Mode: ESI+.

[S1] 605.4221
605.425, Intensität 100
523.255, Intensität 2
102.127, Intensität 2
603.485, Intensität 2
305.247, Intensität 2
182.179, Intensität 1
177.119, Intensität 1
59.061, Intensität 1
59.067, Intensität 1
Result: Composition C30H62NaO10+; not identified further. This ion alone may not settle the call. Retention 100 s.

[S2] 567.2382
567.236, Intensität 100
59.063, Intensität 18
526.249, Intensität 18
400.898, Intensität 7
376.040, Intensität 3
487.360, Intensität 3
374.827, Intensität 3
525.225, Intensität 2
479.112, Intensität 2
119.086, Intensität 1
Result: Losses from the precursor: C2H2O to 525.225. By mass alone: 119.086 C9H11+. Formula: undetermined. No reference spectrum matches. Retention 125 s.

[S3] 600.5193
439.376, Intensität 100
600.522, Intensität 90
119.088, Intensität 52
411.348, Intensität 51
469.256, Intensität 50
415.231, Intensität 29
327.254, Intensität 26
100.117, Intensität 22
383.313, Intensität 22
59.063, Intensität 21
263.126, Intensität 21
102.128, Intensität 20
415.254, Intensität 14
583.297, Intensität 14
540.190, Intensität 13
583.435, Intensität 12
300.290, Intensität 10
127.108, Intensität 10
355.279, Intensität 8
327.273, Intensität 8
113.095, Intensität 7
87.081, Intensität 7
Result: Best ion formula, uncertain: C35H70NO6+. Retention 84 s.

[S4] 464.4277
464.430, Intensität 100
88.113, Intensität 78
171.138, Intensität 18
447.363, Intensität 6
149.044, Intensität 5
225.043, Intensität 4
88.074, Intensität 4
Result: By mass alone: 88.113 C5H14N+. Tentative formulas, best first: C33H54N+, score 0.20. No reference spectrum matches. Retention 132 s.

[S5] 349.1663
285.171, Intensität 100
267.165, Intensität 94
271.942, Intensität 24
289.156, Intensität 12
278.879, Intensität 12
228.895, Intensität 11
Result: Tentative formulas, best first: C18H26N2O3P+, score 0.09. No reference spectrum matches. Retention 91 s.

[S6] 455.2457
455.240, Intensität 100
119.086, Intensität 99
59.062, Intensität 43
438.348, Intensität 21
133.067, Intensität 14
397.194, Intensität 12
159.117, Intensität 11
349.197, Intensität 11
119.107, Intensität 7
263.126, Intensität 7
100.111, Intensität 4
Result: By mass alone: 119.107 C6H15O2+, 119.086 C9H11+, 59.062 C2H7N2+. Formula: undetermined. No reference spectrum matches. Retention 89 s.

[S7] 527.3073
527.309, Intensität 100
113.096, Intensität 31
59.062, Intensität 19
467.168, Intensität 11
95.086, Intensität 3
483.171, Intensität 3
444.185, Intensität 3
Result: Best ion formula, uncertain: C30H43N2O6+. This ion alone may not settle the call. (p = 0.59). Retention 99 s.
Peaks:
- m/z 59.062 C2H7N2+
- m/z 95.086 C7H11+
- m/z 113.096 C7H13O+
- m/z 527.309 precursor

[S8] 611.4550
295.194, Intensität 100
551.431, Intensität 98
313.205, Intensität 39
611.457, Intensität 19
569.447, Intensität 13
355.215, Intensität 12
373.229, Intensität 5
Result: Losses from the precursor: C2H2O to 569.447, C2H4O2 to 551.431. Formula: undetermined. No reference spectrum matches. Retention 135 s.

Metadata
Organism: Homo sapiens
Study design: Human vitreous was collected during surgery from patients with different eye diseases and profiled for amino acids and lipids. The design compares diagnosis groups: epiretinal membrane, proliferative diabetic retinopathy and retinal detachment. No treatments were applied.
Clinical group: retinal detachment
Method: positive mode
Material: vitreous body
Dataset: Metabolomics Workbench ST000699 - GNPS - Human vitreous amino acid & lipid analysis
